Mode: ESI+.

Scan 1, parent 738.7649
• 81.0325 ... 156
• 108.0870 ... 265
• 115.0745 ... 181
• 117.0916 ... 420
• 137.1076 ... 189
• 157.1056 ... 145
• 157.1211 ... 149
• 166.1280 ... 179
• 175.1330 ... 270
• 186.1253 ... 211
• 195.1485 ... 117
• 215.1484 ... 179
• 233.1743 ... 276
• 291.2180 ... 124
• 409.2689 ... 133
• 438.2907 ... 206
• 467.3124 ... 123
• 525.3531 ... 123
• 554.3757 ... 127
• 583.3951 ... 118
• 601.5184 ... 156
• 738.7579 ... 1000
Low-mass fragments fit 137.1076 C8H13N2+, 117.0916 C6H13O2+. Observed at 441 s.

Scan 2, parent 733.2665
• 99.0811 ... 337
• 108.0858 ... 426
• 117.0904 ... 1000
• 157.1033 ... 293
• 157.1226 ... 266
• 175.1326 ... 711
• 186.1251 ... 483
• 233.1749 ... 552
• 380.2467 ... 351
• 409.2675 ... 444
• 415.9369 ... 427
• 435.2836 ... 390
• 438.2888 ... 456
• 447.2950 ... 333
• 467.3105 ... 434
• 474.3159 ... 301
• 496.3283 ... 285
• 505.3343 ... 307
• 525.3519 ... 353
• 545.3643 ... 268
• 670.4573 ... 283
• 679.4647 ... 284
Low-mass fragments fit 99.0811 C6H11O+. Observed at 450 s.

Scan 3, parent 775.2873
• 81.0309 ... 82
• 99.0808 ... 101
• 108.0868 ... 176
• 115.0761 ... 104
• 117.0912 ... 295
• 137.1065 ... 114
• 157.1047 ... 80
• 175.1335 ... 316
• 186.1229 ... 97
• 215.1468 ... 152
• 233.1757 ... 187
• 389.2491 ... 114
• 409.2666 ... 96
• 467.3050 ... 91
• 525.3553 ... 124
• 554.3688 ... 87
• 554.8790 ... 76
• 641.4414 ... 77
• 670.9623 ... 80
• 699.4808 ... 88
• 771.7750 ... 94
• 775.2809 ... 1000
Low-mass fragments fit 115.0761 C6H11O2+, 99.0808 C6H11O+. Observed at 458 s.

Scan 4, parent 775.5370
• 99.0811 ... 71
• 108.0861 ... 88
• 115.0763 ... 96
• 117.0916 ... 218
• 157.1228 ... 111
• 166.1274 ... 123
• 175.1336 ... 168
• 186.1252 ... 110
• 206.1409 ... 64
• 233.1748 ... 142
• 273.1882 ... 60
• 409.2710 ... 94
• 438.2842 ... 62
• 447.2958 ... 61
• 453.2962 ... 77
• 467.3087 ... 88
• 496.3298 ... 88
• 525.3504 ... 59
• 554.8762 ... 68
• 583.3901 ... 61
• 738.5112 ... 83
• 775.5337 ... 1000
Low-mass fragments fit 117.0916 C6H13O2+, 115.0763 C6H11O2+, 99.0811 C6H11O+. Observed at 461 s.

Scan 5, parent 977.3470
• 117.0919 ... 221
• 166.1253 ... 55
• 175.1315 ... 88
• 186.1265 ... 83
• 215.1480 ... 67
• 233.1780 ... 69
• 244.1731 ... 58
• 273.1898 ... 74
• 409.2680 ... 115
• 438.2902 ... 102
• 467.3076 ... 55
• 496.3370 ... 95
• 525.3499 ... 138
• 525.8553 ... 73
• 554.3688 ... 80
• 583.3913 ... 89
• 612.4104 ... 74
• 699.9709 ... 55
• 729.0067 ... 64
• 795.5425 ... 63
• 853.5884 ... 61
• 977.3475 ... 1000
Low-mass fragments fit 117.0919 C6H13O2+. Observed at 466 s.

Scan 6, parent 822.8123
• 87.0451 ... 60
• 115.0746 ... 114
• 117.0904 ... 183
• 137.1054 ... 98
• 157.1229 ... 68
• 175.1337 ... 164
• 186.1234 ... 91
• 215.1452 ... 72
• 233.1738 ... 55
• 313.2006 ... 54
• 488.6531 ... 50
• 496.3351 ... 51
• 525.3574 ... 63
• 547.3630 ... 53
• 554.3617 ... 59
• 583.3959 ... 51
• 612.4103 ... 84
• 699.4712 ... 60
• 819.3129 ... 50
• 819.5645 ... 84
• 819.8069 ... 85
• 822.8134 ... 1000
Low-mass fragments fit 157.1229 C9H17O2+, 87.0451 C4H7O2+. Observed at 470 s.

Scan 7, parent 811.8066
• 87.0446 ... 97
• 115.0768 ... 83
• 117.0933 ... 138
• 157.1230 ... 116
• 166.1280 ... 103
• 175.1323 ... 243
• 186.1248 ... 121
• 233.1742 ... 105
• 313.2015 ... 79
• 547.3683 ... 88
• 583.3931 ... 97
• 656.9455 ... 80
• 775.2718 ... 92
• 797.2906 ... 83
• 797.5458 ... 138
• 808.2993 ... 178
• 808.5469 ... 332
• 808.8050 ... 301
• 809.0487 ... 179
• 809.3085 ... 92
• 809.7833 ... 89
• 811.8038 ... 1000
Low-mass fragments fit 157.1230 C9H17O2+, 87.0446 C4H7O2+. Observed at 487 s.

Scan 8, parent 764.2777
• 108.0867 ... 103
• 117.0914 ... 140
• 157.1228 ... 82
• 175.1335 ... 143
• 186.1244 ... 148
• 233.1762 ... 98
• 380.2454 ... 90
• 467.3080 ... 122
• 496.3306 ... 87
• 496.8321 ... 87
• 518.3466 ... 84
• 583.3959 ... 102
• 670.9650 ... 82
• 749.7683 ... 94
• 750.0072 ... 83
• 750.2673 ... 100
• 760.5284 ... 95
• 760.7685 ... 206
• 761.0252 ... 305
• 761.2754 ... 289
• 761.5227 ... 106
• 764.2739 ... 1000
Low-mass fragments fit 117.0914 C6H13O2+. Observed at 500 s.

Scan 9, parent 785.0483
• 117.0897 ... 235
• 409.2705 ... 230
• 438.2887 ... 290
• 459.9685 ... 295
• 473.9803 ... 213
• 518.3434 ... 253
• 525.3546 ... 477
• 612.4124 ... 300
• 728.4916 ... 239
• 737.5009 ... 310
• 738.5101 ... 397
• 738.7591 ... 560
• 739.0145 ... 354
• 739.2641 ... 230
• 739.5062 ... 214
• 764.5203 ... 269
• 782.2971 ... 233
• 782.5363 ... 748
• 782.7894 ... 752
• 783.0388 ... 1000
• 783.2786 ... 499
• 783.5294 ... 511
Unassigned. Observed at 518 s.

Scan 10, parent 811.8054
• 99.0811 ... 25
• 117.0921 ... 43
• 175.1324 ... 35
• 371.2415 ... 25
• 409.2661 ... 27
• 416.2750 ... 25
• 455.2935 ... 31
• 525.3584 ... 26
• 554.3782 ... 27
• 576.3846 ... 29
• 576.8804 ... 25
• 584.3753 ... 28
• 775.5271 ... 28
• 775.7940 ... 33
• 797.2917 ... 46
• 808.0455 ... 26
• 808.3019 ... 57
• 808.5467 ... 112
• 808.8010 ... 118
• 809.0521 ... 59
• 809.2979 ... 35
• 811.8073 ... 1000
Low-mass fragments fit 117.0921 C6H13O2+, 99.0811 C6H11O+. Observed at 523 s.

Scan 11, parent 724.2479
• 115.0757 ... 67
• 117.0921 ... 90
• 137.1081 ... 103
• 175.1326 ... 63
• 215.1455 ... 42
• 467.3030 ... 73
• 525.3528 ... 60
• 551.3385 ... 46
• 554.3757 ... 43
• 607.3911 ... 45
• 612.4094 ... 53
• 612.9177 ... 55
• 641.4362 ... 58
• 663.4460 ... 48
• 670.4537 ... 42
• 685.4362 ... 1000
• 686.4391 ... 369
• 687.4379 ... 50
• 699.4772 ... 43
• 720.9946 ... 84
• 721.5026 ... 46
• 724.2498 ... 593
Low-mass fragments fit 137.1081 C8H13N2+, 117.0921 C6H13O2+. Observed at 529 s.

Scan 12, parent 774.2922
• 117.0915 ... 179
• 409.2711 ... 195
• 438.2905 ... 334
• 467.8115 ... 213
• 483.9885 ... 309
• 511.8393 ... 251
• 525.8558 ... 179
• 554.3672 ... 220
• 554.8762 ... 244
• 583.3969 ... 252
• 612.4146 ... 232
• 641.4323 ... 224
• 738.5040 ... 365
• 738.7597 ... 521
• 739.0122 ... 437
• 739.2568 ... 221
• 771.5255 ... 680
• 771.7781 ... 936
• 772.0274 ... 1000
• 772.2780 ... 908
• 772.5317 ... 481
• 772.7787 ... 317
Mass differences fit H2O + NH3 to 739.2568. Low-mass fragments fit 117.0915 C6H13O2+. Observed at 532 s.

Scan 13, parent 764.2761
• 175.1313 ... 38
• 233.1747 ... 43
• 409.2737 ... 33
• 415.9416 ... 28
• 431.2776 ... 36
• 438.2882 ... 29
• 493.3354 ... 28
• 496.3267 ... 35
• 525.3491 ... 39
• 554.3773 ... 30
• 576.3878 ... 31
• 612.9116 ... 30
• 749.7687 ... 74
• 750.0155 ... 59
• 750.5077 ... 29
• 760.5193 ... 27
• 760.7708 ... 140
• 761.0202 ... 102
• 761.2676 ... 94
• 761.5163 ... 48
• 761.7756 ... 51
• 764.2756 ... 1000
Unknown. Observed at 541 s.

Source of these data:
Sample origin: Akkermansia muciniphila
Acquired on: impact HD
Preparation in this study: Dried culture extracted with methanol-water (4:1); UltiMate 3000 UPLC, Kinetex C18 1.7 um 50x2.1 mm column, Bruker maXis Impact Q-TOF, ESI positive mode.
Run details: extract: methanol-water (4:1)
Project: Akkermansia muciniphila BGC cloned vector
Tags: Gut microbiome, Akkermansia muciniphila
